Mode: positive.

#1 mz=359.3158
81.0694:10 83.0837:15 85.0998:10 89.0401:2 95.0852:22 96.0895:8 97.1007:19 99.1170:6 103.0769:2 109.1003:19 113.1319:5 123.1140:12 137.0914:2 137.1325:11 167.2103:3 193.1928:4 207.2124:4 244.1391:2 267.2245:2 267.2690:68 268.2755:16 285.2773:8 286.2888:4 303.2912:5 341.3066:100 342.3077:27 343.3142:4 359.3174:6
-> Composition C21H43O4+; not identified further. A better scan would help confirm this. tR 615 s.

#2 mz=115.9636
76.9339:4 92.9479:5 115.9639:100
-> Likely inorganic or metal-containing ion. A better scan would help confirm this. tR 591 s.

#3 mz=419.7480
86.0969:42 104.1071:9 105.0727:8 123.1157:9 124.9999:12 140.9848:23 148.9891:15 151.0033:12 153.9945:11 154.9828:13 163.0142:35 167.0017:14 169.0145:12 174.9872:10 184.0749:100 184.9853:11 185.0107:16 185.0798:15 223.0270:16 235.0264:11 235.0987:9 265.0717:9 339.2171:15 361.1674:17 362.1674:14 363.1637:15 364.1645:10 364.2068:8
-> Small ions: 123.1157 C9H15+, 104.1071 C5H14NO+, 86.0969 C5H12N+. tR 610 s.

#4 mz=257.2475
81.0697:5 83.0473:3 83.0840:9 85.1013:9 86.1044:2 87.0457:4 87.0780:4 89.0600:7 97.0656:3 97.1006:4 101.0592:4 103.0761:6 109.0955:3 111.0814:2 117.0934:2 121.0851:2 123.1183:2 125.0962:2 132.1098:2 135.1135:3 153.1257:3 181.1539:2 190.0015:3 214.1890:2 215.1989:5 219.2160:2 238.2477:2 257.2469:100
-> Composition C16H33O2+; not identified further. tR 607 s.

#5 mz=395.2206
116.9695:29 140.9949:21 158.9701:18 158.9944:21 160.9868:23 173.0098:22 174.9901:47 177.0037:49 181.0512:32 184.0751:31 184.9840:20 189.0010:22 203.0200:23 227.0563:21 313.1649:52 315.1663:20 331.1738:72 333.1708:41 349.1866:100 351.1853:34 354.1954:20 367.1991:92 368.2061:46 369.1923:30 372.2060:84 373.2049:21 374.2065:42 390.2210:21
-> Probably not a sample metabolite as such: iron adduct ion, FeC17H38N3O2Na+. tR 605 s.

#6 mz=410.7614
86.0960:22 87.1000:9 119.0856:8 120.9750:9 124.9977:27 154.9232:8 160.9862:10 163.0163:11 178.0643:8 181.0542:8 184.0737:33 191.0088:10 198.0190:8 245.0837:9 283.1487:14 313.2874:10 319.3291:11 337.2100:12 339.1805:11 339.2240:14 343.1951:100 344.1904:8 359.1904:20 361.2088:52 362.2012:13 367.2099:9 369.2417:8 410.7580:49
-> Small ions: 119.0856 C9H11+, 86.0960 C5H12N+. tR 587 s.

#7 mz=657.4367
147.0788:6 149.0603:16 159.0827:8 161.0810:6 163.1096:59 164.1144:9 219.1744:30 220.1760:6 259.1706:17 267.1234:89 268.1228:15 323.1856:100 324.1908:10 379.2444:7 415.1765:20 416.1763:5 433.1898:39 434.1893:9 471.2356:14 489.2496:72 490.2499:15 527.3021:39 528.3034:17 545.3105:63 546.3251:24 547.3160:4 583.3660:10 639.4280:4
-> Best ion formula, uncertain: C39H61O8+. A better scan would help confirm this. tR 593 s.

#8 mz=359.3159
75.0428:7[C3H7O2+] 77.0061:4 81.0697:8[C6H9+] 83.0848:14[C6H11+] 85.1003:16[C6H13+] 89.0598:4 95.0853:43[C7H11+] 97.1024:8 98.1030:3 99.1166:4 111.1213:5 123.1162:12[C9H15+] 125.1319:7[C9H17+] 137.1266:3 153.1624:3 249.2584:9 261.1085:4 267.2194:4 267.2693:73 268.2698:4 269.1682:5 269.2702:4 285.2817:12 332.2874:3 341.1540:3 341.2698:3 341.3056:100[C21H41O3+ (H2O lost)] 342.3066:25
-> Likely the lipid MG 18:0 (C21H42O4, [M+H]+). A better scan would help confirm this. tR 614 s.

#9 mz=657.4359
147.0795:5[C10H11O+] 149.0598:16[C9H9O2+] 161.0800:4[C7H13O4+] 163.1113:48[C11H15O+] 203.1421:5[C14H19O+] 205.1223:5[C13H17O2+] 219.1749:24 259.1701:29 260.1764:5 267.1235:67 268.1267:12 323.1842:100[C18H27O5+] 324.1900:17 379.2467:6[C22H35O5+] 415.1752:21[C23H27O7+] 433.1871:34 434.1896:13 471.2413:22 472.2443:8 489.2479:57[C27H37O8+ (C12H24 lost)] 490.2520:23 527.3014:39 528.3022:14 545.3103:53[C31H45O8+ (C8H16 lost)] 546.3136:17 547.3178:5 583.3578:6[C35H51O7+ (C4H10O lost)] 639.4288:5
-> Tentatively CC(C)(C)c1cc(CCC(=O)OCC(CO)(CO)COC(=O)CCc2cc(C(C)(C)C)c(O)c(C(C)(C)C)c2)cc(C(C)(C)C)c1O (C39H60O8, [M+H]+). Class: Benzene and substituted derivatives. tR 592 s.
Ranked candidates for C39H60O8 [M+H]+: CC(C)(C)c1cc(CCC(=O)OCC(CO)(CO)COC(=O)CCc2cc(C(C)(C)C)c(O)c(C(C)(C)C)c2)cc(C(C)(C)C)c1O (0.59) | CC(C)(C)c1cc(CCC(=O)OCC(C)(COC(=O)CCc2cc(C(C)(C)C)c(O)c(C(C)(C)C)c2)C(O)O)cc(C(C)(C)C)c1O (0.04) | something else (0.37)

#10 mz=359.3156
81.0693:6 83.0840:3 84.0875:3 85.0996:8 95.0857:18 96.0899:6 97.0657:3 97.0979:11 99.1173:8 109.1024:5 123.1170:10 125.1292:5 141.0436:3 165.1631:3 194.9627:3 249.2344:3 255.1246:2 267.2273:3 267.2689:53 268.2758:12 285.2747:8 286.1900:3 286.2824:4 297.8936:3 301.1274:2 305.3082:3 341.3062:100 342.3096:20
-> Composition C21H43O4+; not identified further. A better scan would help confirm this. tR 616 s.

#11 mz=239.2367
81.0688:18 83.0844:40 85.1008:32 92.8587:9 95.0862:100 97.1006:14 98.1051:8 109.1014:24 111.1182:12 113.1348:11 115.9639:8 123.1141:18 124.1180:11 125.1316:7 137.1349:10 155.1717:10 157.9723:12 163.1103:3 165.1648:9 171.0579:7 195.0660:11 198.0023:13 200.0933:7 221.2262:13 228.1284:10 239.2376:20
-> Composition C16H31O+; not identified further. A better scan would help confirm this. tR 604 s.

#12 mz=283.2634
81.0683:18 83.0845:54[C6H11+] 85.1011:19[C6H13+ (C12H22O2 lost)] 93.0682:15 95.0851:19[C7H11+ (C11H24O2 lost)] 97.1012:35[C7H13+ (C11H22O2 lost)] 111.0807:13[C7H11O+ (C11H24O lost)] 111.1173:23[C8H15+ (C10H20O2 lost)] 115.0759:31[C6H11O2+ (C12H24 lost)] 121.1000:30[C9H13+ (C9H22O2 lost)] 125.0967:35 125.1302:13 135.1145:13 137.1335:18 149.1334:34 153.1259:24[C10H17O+ (C8H18O lost)] 163.1475:20 167.1439:29 177.1657:35 181.1555:20 191.1790:20 195.1801:23 199.1711:18 209.1912:23 227.1954:13 247.2420:71[C18H31+ (2 H2O lost)] 265.2510:100[C18H33O+ (H2O lost)] 283.2622:48[precursor]
-> C18H35O2+; most likely C18H34O2 as [M+H]+. No structure assigned. A better scan would help confirm this. tR 617 s.

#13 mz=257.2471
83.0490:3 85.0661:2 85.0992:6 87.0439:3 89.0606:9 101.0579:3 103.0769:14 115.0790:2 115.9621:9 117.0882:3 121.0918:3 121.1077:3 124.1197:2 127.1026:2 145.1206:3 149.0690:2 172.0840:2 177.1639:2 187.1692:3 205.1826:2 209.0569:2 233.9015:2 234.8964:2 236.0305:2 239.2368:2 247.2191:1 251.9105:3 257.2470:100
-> Best ion formula, uncertain: C16H33O2+. tR 603 s.

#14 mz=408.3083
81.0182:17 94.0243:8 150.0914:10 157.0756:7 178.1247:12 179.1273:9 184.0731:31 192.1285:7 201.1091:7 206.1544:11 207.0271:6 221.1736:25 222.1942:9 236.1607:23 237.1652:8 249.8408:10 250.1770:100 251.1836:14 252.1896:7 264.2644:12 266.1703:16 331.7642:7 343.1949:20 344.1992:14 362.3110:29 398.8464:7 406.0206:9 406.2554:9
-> Small ions: 157.0756 C10H9N2+, 150.0914 C9H12NO+. tR 606 s.

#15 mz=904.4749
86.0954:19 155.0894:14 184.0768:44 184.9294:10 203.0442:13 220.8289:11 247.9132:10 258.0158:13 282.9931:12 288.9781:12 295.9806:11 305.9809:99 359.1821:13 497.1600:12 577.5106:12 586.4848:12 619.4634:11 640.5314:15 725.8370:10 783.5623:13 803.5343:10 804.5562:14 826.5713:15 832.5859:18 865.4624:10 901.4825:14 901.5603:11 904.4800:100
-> Small ions: 86.0954 C5H12N+. Often a marker: 86.0954 (leucine or isoleucine immonium); isomers are possible. tR 600 s.

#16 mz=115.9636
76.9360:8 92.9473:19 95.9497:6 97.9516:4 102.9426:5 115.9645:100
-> Likely inorganic or metal-containing ion. tR 593 s.

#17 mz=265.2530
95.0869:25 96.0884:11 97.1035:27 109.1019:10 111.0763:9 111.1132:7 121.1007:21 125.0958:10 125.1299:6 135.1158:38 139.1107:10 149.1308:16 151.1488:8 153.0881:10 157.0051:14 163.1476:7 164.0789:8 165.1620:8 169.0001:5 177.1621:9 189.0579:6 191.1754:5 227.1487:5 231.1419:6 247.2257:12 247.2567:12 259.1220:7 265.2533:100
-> Composition C18H33O+; not identified further. tR 619 s.

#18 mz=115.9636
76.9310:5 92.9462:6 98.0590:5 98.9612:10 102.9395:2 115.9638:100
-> Likely inorganic or metal-containing ion. tR 590 s.

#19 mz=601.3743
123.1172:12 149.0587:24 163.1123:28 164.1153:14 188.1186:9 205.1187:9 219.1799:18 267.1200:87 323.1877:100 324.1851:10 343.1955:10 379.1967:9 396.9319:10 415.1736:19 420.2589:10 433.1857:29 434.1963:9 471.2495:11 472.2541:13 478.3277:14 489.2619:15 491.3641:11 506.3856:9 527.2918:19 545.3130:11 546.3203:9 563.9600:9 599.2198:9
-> Best ion formula, uncertain: C35H53O8+. A better scan would help confirm this. tR 592 s.

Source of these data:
MS platform: maXis 4G
Run type: blank
Study: Nobel twin study blood plasma
